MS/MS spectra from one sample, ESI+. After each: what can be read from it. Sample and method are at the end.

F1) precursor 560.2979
81.0697 (13, C6H9+), 95.0489 (100, C6H7O+), 95.0853 (14, C7H11+), 107.0489 (74, C7H7O+), 107.0853 (19, C8H11+), 109.0645 (25, C7H9O+), 109.1009 (22, C8H13+), 119.0852 (22, C9H11+), 121.1009 (16), 123.1165 (11, C9H15+), 133.1008 (20), 145.1009 (12, C11H13+), 147.0435 (12, C9H7O2+), 147.1164 (32), 157.1008 (11, C12H13+), 159.1163 (13, C12H15+), 171.1164 (20, C13H15+), 173.1320 (20, C13H17+), 183.1164 (14, C14H15+), 185.1321 (11, C14H17+), 227.1788 (14, C17H23+), 233.0438 (22, C12H9O5+), 293.2238 (13), 436.2513 (14), 525.2616 (15, C34H37O5+ loss of H2O + NH3), 542.2885 (53, C34H40NO5+ loss of H2O), 543.2902 (13), 560.2933 (32, C34H42NO6+ precursor)
Annotation: Tentative composition C34H42NO6+. This scan alone may not settle the call. Observed at 389 s.

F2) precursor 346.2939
57.0700 (10, C4H9+), 60.0445 (100, C2H6NO+), 67.0542 (14, C5H7+), 69.0698 (10, C5H9+), 71.0854 (9, C5H11+), 79.0541 (9, C6H7+), 81.0697 (19, C6H9+), 83.0853 (12, C6H11+), 86.0597 (11, C4H8NO+), 88.0391 (9, C3H6NO2+), 93.0697 (14, C7H9+), 95.0853 (22, C7H11+), 97.1009 (8, C7H13+), 107.0851 (11, C8H11+), 109.1009 (15, C8H13+), 121.1008 (18), 135.1164 (13, C10H15+), 264.2678 (11, C18H34N+ loss of CH6O4), 265.2513 (24, C18H33O+ loss of CH7NO3), 270.2784 (8, C17H36NO+ loss of C2H4O3), 282.2784 (56, C18H36NO+ loss of CH2O2 + H2O), 283.2828 (6), 292.2630 (17, C19H34NO+ loss of 3 H2O), 300.2887 (20, C18H38NO2+ loss of CH2O2), 310.2732 (21, C19H36NO2+ loss of 2 H2O), 310.3097 (10), 328.2837 (27, C19H38NO3+ loss of H2O), 328.3209 (9)
Annotation: Tentatively N-[(2S,3S,4R)-1,3,4-trihydroxyoctadecan-2-yl]formamide, CCCCCCCCCCCCCCC(O)C(O)C(CO)NC=O or a related isomer (C19H39NO4, [M+H]+). Observed at 395 s.
Structure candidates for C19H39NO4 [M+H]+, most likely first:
N-[(2S,3S,4R)-1,3,4-trihydroxyoctadecan-2-yl]formamide, CCCCCCCCCCCCCCC(O)C(O)C(CO)NC=O: 0.11
not listed: 0.89

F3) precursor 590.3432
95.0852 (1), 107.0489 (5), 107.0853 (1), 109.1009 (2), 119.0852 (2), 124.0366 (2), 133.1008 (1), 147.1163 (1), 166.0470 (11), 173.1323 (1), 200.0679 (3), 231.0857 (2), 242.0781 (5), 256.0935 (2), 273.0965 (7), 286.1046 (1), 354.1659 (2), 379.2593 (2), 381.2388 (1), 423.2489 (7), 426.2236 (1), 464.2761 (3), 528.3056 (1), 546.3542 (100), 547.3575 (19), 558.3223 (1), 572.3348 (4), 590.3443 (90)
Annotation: Formula candidates: C29H53NO9P+ 0.75. Top candidate: [M+H]+ of C29H52NO9P. Under C29H53NO9P+: main product ions: 572.3348 C29H51NO8P+, 546.3542 C28H53NO7P+, 423.2489 C20H40O7P+, 242.0781 C7H17NO6P+, 107.0489 C7H7O+. Losses from the precursor: CO2 to 546.3542. Observed at 391 s.

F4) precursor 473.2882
57.0700 (24, C4H9+), 69.0698 (100, C5H9+), 81.0697 (41, C6H9+), 83.0853 (47, C6H11+), 93.0696 (33, C7H9+), 95.0853 (41, C7H11+), 105.0696 (21, C8H9+), 107.0489 (92, C7H7O+), 107.0852 (49, C8H11+), 109.1009 (36, C8H13+), 119.0853 (85, C9H11+), 121.1009 (37), 123.1165 (23, C9H15+), 133.0646 (29, C9H9O+), 133.1009 (28), 135.1164 (33, C10H15+), 145.1006 (21, C11H13+), 147.1162 (24), 157.1008 (25, C12H13+), 159.1164 (22, C12H15+), 168.1015 (20), 171.1167 (20, C13H15+), 173.1318 (17, C13H17+), 227.1783 (34, C17H23+), 236.1486 (56), 253.1588 (17, C18H21O+), 455.2746 (35), 473.2881 (94, C28H41O6+ precursor)
Annotation: Ion formula C28H41O6+; adduct and structure open. This scan alone may not settle the call. Observed at 383 s.

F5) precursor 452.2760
69.0698 (3, C5H9+), 81.0697 (3, C6H9+), 93.0696 (2, C7H9+), 95.0852 (5, C7H11+), 105.0695 (2, C8H9+), 107.0488 (23, C7H7O+), 107.0852 (4, C8H11+), 109.0645 (2, C7H9O+), 109.1008 (4, C8H13+), 119.0853 (9, C9H11+), 121.1008 (5), 133.0646 (5, C9H9O+), 133.1007 (6), 135.1164 (4, C10H15+), 145.1005 (3, C11H13+), 147.1163 (5), 159.1165 (4, C12H15+), 161.1321 (3, C12H17+), 168.1014 (7, C9H14NO2+), 171.1164 (2, C13H15+), 173.1319 (13, C13H17+), 175.1476 (9, C13H19+), 211.1475 (3, C16H19+), 236.0887 (15, C10H15NNaO4+), 241.1944 (3, C18H25+), 257.1867 (6, C16H26NaO+), 434.2650 (15, C26H37NNaO3+ loss of H2O), 452.2756 (100, C26H39NNaO4+ precursor)
Annotation: Likely formula C26H39NO4 ([M+Na]+, ion C26H39NNaO4+). This scan alone may not settle the call. Observed at 386 s.

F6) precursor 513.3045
67.0542 (16, C5H7+), 69.0698 (11, C5H9+), 81.0697 (25, C6H9+), 83.0852 (9, C6H11+), 85.0282 (10, C4H5O2+), 93.0696 (11, C7H9+), 95.0852 (29, C7H11+), 97.0281 (9, C5H5O2+), 105.0695 (9, C8H9+), 107.0488 (100, C7H7O+), 107.0852 (14, C8H11+), 109.1009 (23, C8H13+), 119.0852 (27, C9H11+), 121.1008 (14), 123.1165 (10, C9H15+), 133.0644 (14, C9H9O+), 133.1008 (14), 147.1163 (13), 159.1162 (9, C12H15+), 168.1014 (43), 171.1162 (9, C13H15+), 235.1477 (10, C18H19+), 263.2361 (8, C18H31O+), 305.2248 (48), 319.2405 (23, C24H31+), 337.2724 (12, C21H37O3+), 340.2916 (9), 347.2340 (9)
Annotation: Tentative composition C27H45O9+. Observed at 394 s.

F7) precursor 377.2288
69.0698 (2, C5H9+), 81.0698 (2, C6H9+), 83.0852 (1, C6H11+), 95.0852 (1, C7H11+), 107.0489 (3, C7H7O+), 107.0852 (2, C8H11+), 109.1011 (1, C8H13+), 119.0852 (1, C9H11+), 121.1006 (1), 133.1004 (1), 147.1164 (1), 157.1012 (1, C12H13+), 159.1167 (1, C12H15+), 161.1326 (1, C12H17+), 177.0875 (1, C9H14NaO2+), 207.0985 (1, C10H16NaO3+), 261.1448 (2, C14H22NaO3+), 279.1560 (11, C14H24NaO4+ loss of C6H10O), 280.1597 (1), 313.1761 (3), 317.1774 (1), 317.2094 (1, C20H29O3+ loss of H5NaO2), 319.1924 (1), 335.1885 (3), 337.2039 (7), 345.2040 (1, C19H30NaO4+ loss of CH4O), 355.2151 (1), 377.2286 (100, C20H34NaO5+ precursor)
Annotation: Likely formula C20H34O5 ([M+Na]+, ion C20H34NaO5+). Observed at 398 s.
Structure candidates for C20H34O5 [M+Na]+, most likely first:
CCC1OC(=O)C(C)=CC(C)C(O)C(C)CCC(=O)C(C)C(O)C1C: 0.07
CCC1OC(=O)C(C)C(O)C(C)C(O)C(C)CCC(=O)C(C)=CC1C: 0.06
not listed: 0.87

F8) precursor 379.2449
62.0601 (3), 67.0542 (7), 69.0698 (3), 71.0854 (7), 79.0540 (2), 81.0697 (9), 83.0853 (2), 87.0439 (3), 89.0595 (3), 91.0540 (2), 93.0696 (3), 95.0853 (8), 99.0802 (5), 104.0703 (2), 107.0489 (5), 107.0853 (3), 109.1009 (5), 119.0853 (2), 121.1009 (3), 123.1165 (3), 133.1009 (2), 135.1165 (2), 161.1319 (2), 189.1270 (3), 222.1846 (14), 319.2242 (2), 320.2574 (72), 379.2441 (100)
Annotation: Likely formula C20H36O5 ([M+Na]+, ion C20H36NaO5+). Observed at 391 s.

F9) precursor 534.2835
81.0697 (7, C6H9+), 95.0853 (11, C7H11+), 107.0489 (100, C7H7O+), 107.0853 (11, C8H11+), 108.0522 (16), 109.1009 (13, C8H13+), 119.0852 (12, C9H11+), 121.1008 (10), 133.0645 (14, C9H9O+), 133.1009 (11), 135.1166 (7, C10H15+), 145.1009 (7, C11H13+), 147.1164 (10), 157.1008 (8, C12H13+), 159.1165 (11, C12H15+), 161.1320 (11, C12H17+), 168.1015 (35, C9H14NO2+), 169.1040 (8), 171.1165 (8, C13H15+), 173.1321 (10, C13H17+), 187.1477 (7, C14H19+), 281.2251 (9, C21H29+), 282.2290 (13), 306.2285 (10), 324.2393 (10), 515.3346 (13), 516.2777 (9), 516.3469 (9)
Annotation: Likely formula C32H39NO6 ([M+H]+, ion C32H40NO6+). This scan alone may not settle the call. Observed at 388 s.

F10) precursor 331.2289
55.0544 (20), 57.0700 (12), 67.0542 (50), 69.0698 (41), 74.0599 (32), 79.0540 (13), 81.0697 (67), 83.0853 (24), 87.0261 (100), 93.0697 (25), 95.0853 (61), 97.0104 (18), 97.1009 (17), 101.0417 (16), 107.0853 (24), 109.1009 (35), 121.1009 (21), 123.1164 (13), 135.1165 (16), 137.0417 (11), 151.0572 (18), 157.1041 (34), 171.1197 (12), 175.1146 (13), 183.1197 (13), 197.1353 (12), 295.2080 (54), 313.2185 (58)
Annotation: Losses from the precursor: H2O to 313.2185, 2 H2O to 295.2080. By mass alone: 123.1164 C9H15+, 109.1009 C8H13+, 107.0853 C8H11+, 97.1009 C7H13+, 95.0853 C7H11+, 93.0697 C7H9+, 83.0853 C6H11+, 81.0697 C6H9+, 79.0540 C6H7+, 74.0599 C3H8NO+, 69.0698 C5H9+, 67.0542 C5H7+, 57.0700 C4H9+, 55.0544 C4H7+. Observed at 390 s.

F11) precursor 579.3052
81.0696 (14, C6H9+), 93.0696 (14, C7H9+), 95.0853 (26, C7H11+), 105.0696 (16, C8H9+), 107.0488 (100, C7H7O+), 107.0852 (31, C8H11+), 109.0646 (13, C7H9O+), 109.1009 (41, C8H13+), 111.0801 (13, C7H11O+), 119.0852 (30, C9H11+), 121.1008 (25), 123.0800 (15, C8H11O+), 133.1008 (26), 135.1164 (25, C10H15+), 145.1008 (18, C11H13+), 147.1164 (43), 149.1321 (14, C11H17+), 157.1008 (14, C12H13+), 159.1163 (15, C12H15+), 161.1322 (17, C12H17+), 171.1162 (16, C13H15+), 173.1321 (22, C13H17+), 175.1477 (20, C13H19+), 227.1787 (13, C17H23+), 281.2256 (13, C21H29+), 462.2267 (13, C28H32NO5+), 526.2553 (31), 544.2638 (14)
Annotation: Tentative composition C33H43N2O7+. This scan alone may not settle the call. Observed at 397 s.

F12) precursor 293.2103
67.0542 (53, C5H7+), 69.0698 (24, C5H9+), 79.0540 (46, C6H7+), 81.0697 (60, C6H9+), 83.0853 (37, C6H11+), 93.0696 (58, C7H9+), 95.0853 (55, C7H11+), 97.0645 (31, C6H9O+), 107.0852 (53, C8H11+), 109.1009 (74, C8H13+), 119.0852 (22, C9H11+), 121.1008 (78), 131.0852 (27, C10H11+), 133.1008 (22), 135.0801 (21, C9H11O+), 135.1165 (31, C10H15+), 145.1008 (24, C11H13+), 149.0957 (51, C10H13O+), 159.1163 (20, C12H15+), 163.1112 (27, C11H15O+), 219.2100 (31, C16H27+ loss of C2H2O3), 229.0853 (25), 243.2100 (22), 257.0801 (100), 261.2205 (30), 275.0907 (28), 275.1997 (36, C18H27O2+ loss of H2O), 293.2105 (44, C18H29O3+ precursor)
Annotation: Ion formula C18H29O3+; adduct and structure open. Observed at 387 s.

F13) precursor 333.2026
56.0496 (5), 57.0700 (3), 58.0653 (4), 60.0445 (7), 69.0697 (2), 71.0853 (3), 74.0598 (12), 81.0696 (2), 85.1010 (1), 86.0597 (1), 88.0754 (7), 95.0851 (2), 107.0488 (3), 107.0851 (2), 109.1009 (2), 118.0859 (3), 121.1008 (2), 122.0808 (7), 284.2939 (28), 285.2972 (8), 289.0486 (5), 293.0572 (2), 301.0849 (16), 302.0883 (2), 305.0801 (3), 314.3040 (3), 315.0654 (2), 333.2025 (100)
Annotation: Tentative composition C18H30NaO4+. This scan alone may not settle the call. Observed at 384 s.

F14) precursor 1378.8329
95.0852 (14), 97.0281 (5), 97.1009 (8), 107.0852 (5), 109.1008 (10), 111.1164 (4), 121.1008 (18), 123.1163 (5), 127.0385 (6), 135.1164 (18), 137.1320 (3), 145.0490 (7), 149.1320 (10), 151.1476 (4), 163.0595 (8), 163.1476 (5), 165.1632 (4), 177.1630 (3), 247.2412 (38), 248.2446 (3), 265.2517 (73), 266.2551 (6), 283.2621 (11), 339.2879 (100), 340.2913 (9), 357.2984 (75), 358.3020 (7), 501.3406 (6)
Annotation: By mass alone: 149.1320 C11H17+, 145.0490 C6H9O4+, 135.1164 C10H15+, 127.0385 C6H7O3+, 109.1008 C8H13+, 107.0852 C8H11+, 97.1009 C7H13+, 97.0281 C5H5O2+, 95.0852 C7H11+. Observed at 385 s.

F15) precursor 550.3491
95.0853 (1, C7H11+), 107.0488 (7, C7H7O+), 107.0853 (1, C8H11+), 109.1008 (1, C8H13+), 111.0802 (2, C7H11O+), 113.0958 (1, C7H13O+), 119.0852 (1, C9H11+), 121.1008 (1), 133.0644 (1, C9H9O+), 147.1161 (1), 150.0907 (1, C9H12NO+), 157.1007 (1, C12H13+), 159.1163 (1, C12H15+), 168.1014 (3, C9H14NO2+), 227.1789 (1, C17H23+), 281.2247 (1, C21H29+), 299.2366 (1, C21H31O+), 323.2357 (1, C23H31O+), 341.2438 (11, C21H34NaO2+), 342.2481 (1), 356.1814 (1, C19H27NNaO4+), 365.2454 (1), 406.2359 (1), 492.3044 (1), 532.3420 (1), 550.3490 (100, C32H49NNaO5+ precursor)
Annotation: Likely formula C32H49NO5 ([M+Na]+, ion C32H49NNaO5+). Another ion of the same compound would help confirm this. Observed at 383 s.

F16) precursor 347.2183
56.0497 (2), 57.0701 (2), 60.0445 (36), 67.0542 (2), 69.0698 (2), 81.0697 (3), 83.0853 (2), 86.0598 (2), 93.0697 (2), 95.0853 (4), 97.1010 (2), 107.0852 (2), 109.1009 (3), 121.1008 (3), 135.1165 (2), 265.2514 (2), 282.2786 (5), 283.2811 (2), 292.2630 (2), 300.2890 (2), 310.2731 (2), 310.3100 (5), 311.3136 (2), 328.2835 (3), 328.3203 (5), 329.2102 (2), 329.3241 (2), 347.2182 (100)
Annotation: Tentative composition C19H32NaO4+. Another ion of the same compound would help confirm this. Observed at 396 s.

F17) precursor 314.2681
57.0700 (41, C4H9+), 67.0542 (49, C5H7+), 69.0698 (33, C5H9+), 71.0854 (30, C5H11+), 81.0697 (71, C6H9+), 83.0853 (27, C6H11+), 85.1010 (21, C6H13+), 93.0697 (49, C7H9+), 95.0853 (78, C7H11+), 107.0853 (52, C8H11+), 109.1009 (45, C8H13+), 119.0852 (22, C9H11+), 121.1009 (48), 123.0438 (18, C7H7O2+), 123.1165 (22, C9H15+), 131.0853 (23, C10H11+), 135.0802 (25, C9H11O+), 135.1165 (30, C10H15+), 149.0958 (43, C10H13O+), 151.0385 (43), 153.0907 (20, C9H13O2+), 167.1064 (27, C10H15O2+), 219.2102 (24, C16H27+ loss of C2H9NO3), 243.2098 (29, C18H27+ loss of H9NO3), 261.2209 (29, C18H29O+ loss of 2 H2O + NH3), 273.0759 (27), 279.2313 (57, C18H31O2+ loss of H2O + NH3), 296.2939 (100)
Annotation: Likely formula C18H32O3 ([M+NH4]+, ion C18H36NO3+). Observed at 393 s.

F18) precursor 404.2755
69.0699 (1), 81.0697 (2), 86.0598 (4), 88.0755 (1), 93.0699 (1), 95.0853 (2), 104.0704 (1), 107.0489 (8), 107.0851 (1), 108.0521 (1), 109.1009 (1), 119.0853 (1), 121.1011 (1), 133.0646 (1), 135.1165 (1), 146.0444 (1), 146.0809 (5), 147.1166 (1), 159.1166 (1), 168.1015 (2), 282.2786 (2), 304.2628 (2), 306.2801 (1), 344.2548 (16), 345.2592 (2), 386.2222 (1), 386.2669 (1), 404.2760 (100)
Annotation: Formula candidates: C22H39NNaO4+ 0.10. Losses from the precursor: C2H4O2 to 344.2548. By mass alone: 159.1166 C12H15+, 146.0809 C6H12NO3+, 146.0444 C5H8NO4+, 135.1165 C10H15+, 119.0853 C9H11+, 109.1009 C8H13+, 107.0851 C8H11+, 107.0489 C7H7O+, 104.0704 C4H10NO2+, 95.0853 C7H11+, 93.0699 C7H9+, 88.0755 C4H10NO+, 86.0598 C4H8NO+, 81.0697 C6H9+, 69.0699 C5H9+. Observed at 388 s.

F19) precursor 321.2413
62.0601 (13), 67.0542 (5, C5H7+), 69.0698 (6, C5H9+), 71.0854 (4, C5H11+), 81.0697 (7, C6H9+), 83.0853 (4, C6H11+), 93.0696 (5, C7H9+), 95.0853 (10, C7H11+), 97.1009 (3, C7H13+), 107.0853 (6, C8H11+), 109.0645 (3, C7H9O+), 109.1009 (5, C8H13+), 111.0801 (3, C7H11O+), 119.0852 (4, C9H11+), 121.1008 (7), 123.0801 (19, C8H11O+), 133.1007 (3), 135.1165 (4, C10H15+), 145.1007 (3, C11H13+), 147.1163 (3), 163.1112 (4, C11H15O+), 179.1425 (49, C12H19O+), 180.1460 (3), 261.2201 (4, C18H29O+ loss of C2H4O2), 262.2520 (10), 265.1791 (18, C16H25O3+ loss of C4H8), 303.2310 (6, C20H31O2+ loss of H2O), 321.2413 (100, C20H33O3+ precursor)
Annotation: A weak lead: FA 20:4;O, C20H32O3, [M+H]+. Observed at 398 s.

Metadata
Organism: Alternaria
Instrument: Q Exactive
Study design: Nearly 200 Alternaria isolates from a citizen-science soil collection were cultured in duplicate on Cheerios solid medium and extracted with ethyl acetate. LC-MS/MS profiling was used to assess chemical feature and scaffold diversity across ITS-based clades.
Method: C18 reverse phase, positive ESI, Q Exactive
Extract: ethyl acetate
Material: fungal culture extract
Time: 3 weeks
Data set: Chemical and Genetic Fungal Diversity
MassIVE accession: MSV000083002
